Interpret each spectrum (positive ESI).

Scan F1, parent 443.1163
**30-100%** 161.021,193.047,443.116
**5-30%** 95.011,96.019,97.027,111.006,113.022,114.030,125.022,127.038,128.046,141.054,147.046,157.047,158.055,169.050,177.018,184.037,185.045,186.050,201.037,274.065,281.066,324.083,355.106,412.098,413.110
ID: Main product ions: 201.037 C6H10NaO6+, 193.047 C8H10NaO4+, 185.045 C8H9O5+, 161.021 C7H6NaO3+. C17H24NaO12+; most likely C17H24O12 as [M+Na]+. No structure assigned. Eluted at 1.8 min.

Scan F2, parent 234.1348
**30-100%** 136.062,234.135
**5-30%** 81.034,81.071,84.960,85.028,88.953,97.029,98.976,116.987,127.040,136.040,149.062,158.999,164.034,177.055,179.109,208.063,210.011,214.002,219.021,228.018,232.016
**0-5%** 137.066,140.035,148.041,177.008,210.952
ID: Tentative composition C10H20NO5+. A better scan would help confirm this. Eluted at 1.7 min.

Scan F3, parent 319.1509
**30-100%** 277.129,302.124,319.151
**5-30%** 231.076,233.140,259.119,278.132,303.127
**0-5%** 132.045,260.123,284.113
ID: Losses from the precursor: NH3 to 302.124. Fragments: 302.124 C14H16N5O3+, 277.129 C13H17N4O3+, 259.119 C13H15N4O2+. Tentative composition C14H19N6O3+. Eluted at 1.7 min.

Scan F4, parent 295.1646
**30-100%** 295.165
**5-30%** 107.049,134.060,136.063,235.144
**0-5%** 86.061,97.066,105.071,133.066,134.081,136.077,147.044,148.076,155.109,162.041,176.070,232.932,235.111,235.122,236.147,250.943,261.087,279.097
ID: Losses from the precursor: C2H4O2 to 235.144. [M+H]+ of C15H22N2O4; a weak lead is H-Tyr-Leu-OH, CC(C)CC(NC(=O)C(N)Cc1ccc(O)cc1)C(=O)O or something close to it. A better scan would help confirm this. Eluted at 1.8 min.
Candidates for C15H22N2O4 [M+H]+, with the chance of each: H-Tyr-Leu-OH, CC(C)CC(NC(=O)C(N)Cc1ccc(O)cc1)C(=O)O, p=5%; H-Tyr-Ile-OH, CCC(C)C(NC(=O)C(N)Cc1ccc(O)cc1)C(=O)O, p=5%; CCCCC(NC(=O)C(N)Cc1ccc(O)cc1)C(=O)O, p=3%; other, p=87%

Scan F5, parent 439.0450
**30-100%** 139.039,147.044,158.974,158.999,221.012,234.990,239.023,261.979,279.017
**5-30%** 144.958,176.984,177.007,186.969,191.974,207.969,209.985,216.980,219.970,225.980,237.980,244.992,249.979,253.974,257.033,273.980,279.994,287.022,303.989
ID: Likely inorganic or metal-containing ion. Eluted at 1.7 min.

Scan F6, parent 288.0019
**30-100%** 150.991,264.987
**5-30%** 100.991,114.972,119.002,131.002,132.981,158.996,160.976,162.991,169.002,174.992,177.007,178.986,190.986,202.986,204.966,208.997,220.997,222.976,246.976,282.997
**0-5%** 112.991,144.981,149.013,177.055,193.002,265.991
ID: Reads as calcium adduct ion (CaC9H9N2O5Na+). Eluted at 1.7 min.

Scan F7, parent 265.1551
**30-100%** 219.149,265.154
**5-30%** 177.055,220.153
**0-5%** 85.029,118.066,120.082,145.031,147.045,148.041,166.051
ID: Losses from the precursor: CH2O2 to 219.149. Fragment formulas: 219.149 C13H19N2O+, 177.055 C10H9O3+. [M+H]+ of C14H20N2O3, probably Feruloylputrescine, COc1cc(C=CC(=O)NCCCCN)ccc1O. Eluted at 1.7 min.
Candidates for C14H20N2O3 [M+H]+, with the chance of each: Feruloylputrescine, COc1cc(C=CC(=O)NCCCCN)ccc1O, p=75%; other, p=25%

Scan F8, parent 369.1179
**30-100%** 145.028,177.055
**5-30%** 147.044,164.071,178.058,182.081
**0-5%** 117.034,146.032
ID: Main product ions: 177.055 C10H9O3+, 147.044 C9H7O2+, 145.028 C9H5O2+. [M+H]+ of C17H20O9; best candidate, uncertain: 3-O-Feruloylquinic acid, COc1cc(C=CC(=O)OC2CC(O)(C(=O)O)CC(O)C2O)ccc1O. Likely class: Organooxygen compounds. Eluted at 1.8 min.
Candidates for C17H20O9 [M+H]+, with the chance of each: 3-O-Feruloylquinic acid, COc1cc(C=CC(=O)OC2CC(O)(C(=O)O)CC(O)C2O)ccc1O, p=66%; COc1ccc(C=CC(=O)OC2CC(O)(C(=O)O)CC(O)C2O)cc1O, p=8%; 4-Feruloylquinic acid, COc1cc(C=CC(=O)OC2C(O)CC(O)(C(=O)O)CC2O)ccc1O, p=4%; other, p=22%

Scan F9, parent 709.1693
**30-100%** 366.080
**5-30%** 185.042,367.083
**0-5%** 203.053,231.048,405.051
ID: Assigned ions: 366.080 C14H17NNaO9+, 185.042 C6H10NaO5+. Tentative composition C28H34N2NaO18+. Eluted at 1.7 min.

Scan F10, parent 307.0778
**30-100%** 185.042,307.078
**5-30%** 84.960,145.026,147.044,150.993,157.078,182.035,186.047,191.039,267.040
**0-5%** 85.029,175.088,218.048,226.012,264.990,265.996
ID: Losses from the precursor: C6H10O5 to 145.026. Peaks explained: 185.042 C6H10NaO5+, 147.044 C9H7O2+. C13H16NaO7+; most likely C13H16O7 as [M+Na]+. No structure assigned. Eluted at 1.8 min.
Candidates for C13H16O7 [M+Na]+, with the chance of each: Benzoyl-beta-D-glucoside, O=C(OC1OC(CO)C(O)C(O)C1O)c1ccccc1, p=28%; Helicin, O=Cc1ccccc1OC1OC(CO)C(O)C(O)C1O, p=21%; Helicid, O=Cc1ccc(OC2OC(CO)C(O)C(O)C2O)cc1, p=4%; other, p=47%

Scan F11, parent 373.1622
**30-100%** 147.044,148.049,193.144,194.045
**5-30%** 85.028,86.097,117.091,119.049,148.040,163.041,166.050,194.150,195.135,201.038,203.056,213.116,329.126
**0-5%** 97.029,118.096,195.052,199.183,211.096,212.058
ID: Low-mass fragments fit 86.097 C5H12N+, 85.028 C4H5O2+. Eluted at 1.7 min.

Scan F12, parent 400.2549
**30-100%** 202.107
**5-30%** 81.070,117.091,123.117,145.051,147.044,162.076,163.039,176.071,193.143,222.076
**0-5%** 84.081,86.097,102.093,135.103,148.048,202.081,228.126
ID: Low-mass fragments fit 123.117 C9H15+, 117.091 C6H13O2+, 81.070 C6H9+. Formula candidates: C17H38NO9+ (score 0.25, explains 80%). Eluted at 1.8 min.

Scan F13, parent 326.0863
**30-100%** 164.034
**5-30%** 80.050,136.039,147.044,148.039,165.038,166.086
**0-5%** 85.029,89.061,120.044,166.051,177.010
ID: Losses from the precursor: C6H10O5 to 164.034. Fragment formulas: 164.034 C8H6NO3+, 148.039 C8H6NO2+. C14H16NO8+; most likely C14H15NO8 as [M+H]+. No structure assigned. Eluted at 1.7 min.
Candidates, with the chance of each: DIBOA + O-Hex, O=C1C(OC2OC(CO)C(O)C(O)C2O)Oc2ccccc2N1O as [M+H-H2O]+, p=19%; O=C1C(O)Oc2ccccc2N1OC1OC(CO)C(O)C(O)C1O as [M+H-H2O]+, p=8%; O=C1Nc2ccc(OC3OC(CO)C(O)C(O)C3O)cc2C1=O as [M+H]+ (in silico), p=3%; other, p=70%

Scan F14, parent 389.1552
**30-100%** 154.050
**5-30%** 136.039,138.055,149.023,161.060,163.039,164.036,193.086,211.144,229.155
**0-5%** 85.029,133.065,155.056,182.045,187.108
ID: Formula candidates: C16H25N2O9+ (score 0.48, explains 96%). Eluted at 1.7 min.

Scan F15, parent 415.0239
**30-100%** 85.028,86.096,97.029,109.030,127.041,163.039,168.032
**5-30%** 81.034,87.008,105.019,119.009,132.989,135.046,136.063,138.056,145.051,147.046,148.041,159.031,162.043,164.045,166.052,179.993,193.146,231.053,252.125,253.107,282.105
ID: Low-mass fragments fit 97.029 C5H5O2+, 87.008 C3H3O3+, 86.096 C5H12N+, 85.028 C4H5O2+, 81.034 C5H5O+. Often a marker: 86.096 (leucine or isoleucine immonium); isomers are possible. Eluted at 1.7 min.

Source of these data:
Source: Zea mays with Bacillus subtilis
Mass spectrometer: Q-Exactive
Study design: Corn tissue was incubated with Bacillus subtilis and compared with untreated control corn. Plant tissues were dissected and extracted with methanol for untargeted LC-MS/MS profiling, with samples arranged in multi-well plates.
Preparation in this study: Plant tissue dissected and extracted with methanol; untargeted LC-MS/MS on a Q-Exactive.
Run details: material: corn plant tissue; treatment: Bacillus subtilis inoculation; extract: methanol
Project: Corn-Bacillus Interaction V
Tags: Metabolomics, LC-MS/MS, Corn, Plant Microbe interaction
